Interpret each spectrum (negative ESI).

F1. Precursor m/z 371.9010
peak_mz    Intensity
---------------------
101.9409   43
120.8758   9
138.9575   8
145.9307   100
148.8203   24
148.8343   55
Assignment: Likely inorganic or metal-containing ion. Confidence 0.80. Eluted at 0.2 min. Collision energy 30.

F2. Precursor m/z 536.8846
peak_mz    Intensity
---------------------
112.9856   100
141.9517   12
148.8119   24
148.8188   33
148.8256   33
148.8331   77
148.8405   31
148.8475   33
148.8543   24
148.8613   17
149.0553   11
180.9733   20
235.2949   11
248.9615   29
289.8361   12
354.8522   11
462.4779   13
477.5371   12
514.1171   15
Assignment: Likely inorganic or metal-containing ion. Confidence 0.80. Eluted at 0.5 min. Collision energy 30.

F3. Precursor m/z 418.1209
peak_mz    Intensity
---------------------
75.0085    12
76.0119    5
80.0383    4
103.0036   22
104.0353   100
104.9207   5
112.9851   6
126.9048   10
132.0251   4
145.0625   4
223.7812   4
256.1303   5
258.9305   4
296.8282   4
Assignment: No annotation. Eluted at 0.6 min. Collision energy 30.

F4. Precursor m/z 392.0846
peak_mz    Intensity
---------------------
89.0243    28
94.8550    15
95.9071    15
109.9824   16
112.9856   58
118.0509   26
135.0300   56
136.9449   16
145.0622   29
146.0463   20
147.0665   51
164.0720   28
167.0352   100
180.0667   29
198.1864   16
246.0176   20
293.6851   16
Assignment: No confident match or formula. The spectrum may be mixed. Eluted at 0.6 min. Collision energy 30.

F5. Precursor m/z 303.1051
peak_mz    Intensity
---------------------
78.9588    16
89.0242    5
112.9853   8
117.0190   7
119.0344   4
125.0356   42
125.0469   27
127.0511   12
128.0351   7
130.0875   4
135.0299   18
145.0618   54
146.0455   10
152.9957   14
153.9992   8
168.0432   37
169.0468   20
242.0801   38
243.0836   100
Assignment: The ion is C9H21NO8P-. What was isolated is the M+1 isotope of that ion. Eluted at 0.7 min. Collision energy 30.

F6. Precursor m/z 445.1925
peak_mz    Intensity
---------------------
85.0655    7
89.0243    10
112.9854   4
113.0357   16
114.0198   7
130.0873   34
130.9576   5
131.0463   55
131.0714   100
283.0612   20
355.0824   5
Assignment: Formula candidates: C22H29N4O4S-, score 0.29. The spectrum may be mixed. Eluted at 0.7 min. Collision energy 30.

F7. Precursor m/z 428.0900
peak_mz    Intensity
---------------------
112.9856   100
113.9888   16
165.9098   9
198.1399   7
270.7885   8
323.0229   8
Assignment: Likely inorganic or metal-containing ion. Confidence 0.65. Eluted at 0.8 min. Collision energy 30.

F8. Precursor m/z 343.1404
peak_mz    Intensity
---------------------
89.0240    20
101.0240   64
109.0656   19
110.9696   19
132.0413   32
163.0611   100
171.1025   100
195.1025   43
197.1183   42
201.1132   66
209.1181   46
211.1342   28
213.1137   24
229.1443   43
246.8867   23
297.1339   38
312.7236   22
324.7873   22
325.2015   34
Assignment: Best ion formula, uncertain: C16H23O8-. Confidence 0.83. The spectrum may be mixed. Eluted at 0.8 min. Collision energy 30.
Assigned peaks: 297.1339 C15H21O6- (loss of CH2O2); 229.1443 C12H21O4-; 213.1137 C11H17O4-; 211.1342 C12H19O3-; 209.1181 C12H17O3-; 201.1132 C10H17O4-; 197.1183 C11H17O3-; 195.1025 C11H15O3-; 171.1025 C9H15O3-; 163.0611 C6H11O5-; 109.0656 C7H9O-; 101.0240 C4H5O3-; 89.0240 C3H5O3-

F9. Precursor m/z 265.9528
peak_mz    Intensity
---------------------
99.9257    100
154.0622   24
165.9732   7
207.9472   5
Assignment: Best ion formula, uncertain: C6H5NO7PS-. Some main peaks are unassigned, so the spectrum may be mixed. Eluted at 0.8 min. Collision energy 30.

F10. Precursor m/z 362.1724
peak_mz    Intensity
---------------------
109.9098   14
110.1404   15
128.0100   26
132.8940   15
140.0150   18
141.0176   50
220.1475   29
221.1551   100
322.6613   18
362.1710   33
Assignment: Formula candidates: C18H24N3O5-, score 0.80. If right, neutral C18H25N3O5, [M-H]-. If C18H24N3O5-: fragments: 221.1551 C14H21O2-, 128.0100 C3H2N3O3-. Eluted at 1.0 min. Collision energy 30.

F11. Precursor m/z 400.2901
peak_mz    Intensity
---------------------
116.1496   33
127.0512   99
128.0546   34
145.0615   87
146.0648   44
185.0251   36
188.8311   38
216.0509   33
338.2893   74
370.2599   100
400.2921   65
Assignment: The ion is C21H39N2O5-. What was isolated is the M+1 isotope of that ion. The spectrum may be mixed. Eluted at 1.0 min. Collision energy 30.

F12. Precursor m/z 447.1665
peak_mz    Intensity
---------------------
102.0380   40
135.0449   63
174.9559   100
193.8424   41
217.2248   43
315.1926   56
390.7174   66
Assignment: Best ion formula, uncertain: C23H27O9-. The spectrum may be mixed. Eluted at 1.0 min. Collision energy 30.

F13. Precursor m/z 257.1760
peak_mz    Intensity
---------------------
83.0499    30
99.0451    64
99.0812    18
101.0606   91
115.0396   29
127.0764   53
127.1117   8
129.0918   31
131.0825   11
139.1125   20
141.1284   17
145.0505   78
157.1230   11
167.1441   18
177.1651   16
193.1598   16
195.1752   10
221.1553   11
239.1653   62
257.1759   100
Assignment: A weak lead: FA 14:1;O2, C14H26O4, [M-H]-. Confidence 0.60. Eluted at 1.0 min. Collision energy 30.
Assigned peaks: 257.1759 C14H25O4- (precursor); 239.1653 C14H23O3- (loss of H2O); 221.1553 C14H21O2- (loss of 2 H2O); 195.1752 C13H23O- (loss of CH2O3); 193.1598 C13H21O- (loss of CH2O2 + H2O); 177.1651 C13H21- (loss of CH4O4); 167.1441 C11H19O- (loss of C3H6O3); 157.1230 C9H17O2-; 145.0505 C6H9O4-; 141.1284 C9H17O-; 139.1125 C9H15O-; 129.0918 C7H13O2-; 127.0764 C7H11O2-; 115.0396 C5H7O3-; 101.0606 C5H9O2-; 99.0812 C6H11O-; 99.0451 C5H7O2-; 83.0499 C5H7O-

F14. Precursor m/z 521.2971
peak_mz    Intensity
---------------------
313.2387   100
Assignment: Best ion formula, uncertain: C25H45O11-. Confidence 0.74. Eluted at 1.0 min. Collision energy 30.
Assigned peaks: 313.2387 C18H33O4-

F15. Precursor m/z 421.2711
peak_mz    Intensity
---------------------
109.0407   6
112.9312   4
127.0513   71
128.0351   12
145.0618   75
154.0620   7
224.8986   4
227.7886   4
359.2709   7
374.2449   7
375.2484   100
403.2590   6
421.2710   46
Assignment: C23H37N2O5-; most likely C23H38N2O5 as [M-H]-. No structure assigned. Confidence 0.95. Eluted at 1.1 min. Collision energy 30.
Assigned peaks: 421.2710 C23H37N2O5- (precursor); 403.2590 C23H35N2O4- (loss of H2O); 359.2709 C22H35N2O2- (loss of CH2O3); 145.0618 C5H9N2O3-; 128.0351 C5H6NO3-; 127.0513 C5H7N2O2-; 109.0407 C5H5N2O-

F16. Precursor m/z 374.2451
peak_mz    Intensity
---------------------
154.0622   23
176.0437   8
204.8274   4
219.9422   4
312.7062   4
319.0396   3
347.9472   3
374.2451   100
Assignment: Best ion formula, uncertain: C21H32N3O3-. Another ion of the same compound would help confirm this. Eluted at 1.1 min. Collision energy 30.

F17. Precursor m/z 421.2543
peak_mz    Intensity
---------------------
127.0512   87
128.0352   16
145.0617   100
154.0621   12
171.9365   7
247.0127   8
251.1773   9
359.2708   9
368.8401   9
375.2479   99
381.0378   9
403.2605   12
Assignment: The ion is C22H34N3O5-. What was isolated is the M+1 isotope of that ion. Confidence 0.96. The spectrum may be mixed. Eluted at 1.1 min. Collision energy 30.

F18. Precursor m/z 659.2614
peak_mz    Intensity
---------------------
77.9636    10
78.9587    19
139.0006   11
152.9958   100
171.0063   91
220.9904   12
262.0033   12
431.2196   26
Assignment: No annotation. Eluted at 1.1 min. Collision energy 30.

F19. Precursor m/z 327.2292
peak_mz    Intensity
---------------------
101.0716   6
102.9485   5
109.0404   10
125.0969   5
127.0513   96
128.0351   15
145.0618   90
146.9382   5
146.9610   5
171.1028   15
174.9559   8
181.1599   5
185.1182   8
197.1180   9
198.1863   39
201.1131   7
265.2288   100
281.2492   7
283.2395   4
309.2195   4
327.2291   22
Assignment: Likely 5-amino-2-(dodecanoylamino)-5-oxopentanoic acid, CCCCCCCCCCCC(=O)NC(CCC(N)=O)C(=O)O or a close isomer (C17H32N2O4, [M-H]-). Confidence 0.89. The spectrum may be mixed. Eluted at 1.2 min. Collision energy 30.
Chance of each structure for C17H32N2O4 [M-H]-: 5-amino-2-(dodecanoylamino)-5-oxopentanoic acid, CCCCCCCCCCCC(=O)NC(CCC(N)=O)C(=O)O (0.43); not listed (0.57)
Assigned peaks: 327.2291 C17H31N2O4- (precursor); 309.2195 C17H29N2O3- (loss of H2O); 283.2395 C16H31N2O2- (loss of CO2); 265.2288 C16H29N2O- (loss of CH2O3); 201.1131 C10H17O4-; 198.1863 C12H24NO-; 197.1180 C11H17O3-; 185.1182 C10H17O3-; 181.1599 C12H21O-; 171.1028 C9H15O3-; 145.0618 C5H9N2O3-; 128.0351 C5H6NO3-; 127.0513 C5H7N2O2-; 125.0969 C8H13O-; 109.0404 C5H5N2O-; 101.0716 C4H9N2O-

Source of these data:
Sample origin: Helicoverpa armigera
Mass spectrometer: Thermo Fusion Tribrid Orbitrap
Medium: artificial diet
Treatment: artificial diet (control)
Method: negative mode
Material: whole larvae
Time: mid response (12-24 h)
Sample: sample source: Mid
Study: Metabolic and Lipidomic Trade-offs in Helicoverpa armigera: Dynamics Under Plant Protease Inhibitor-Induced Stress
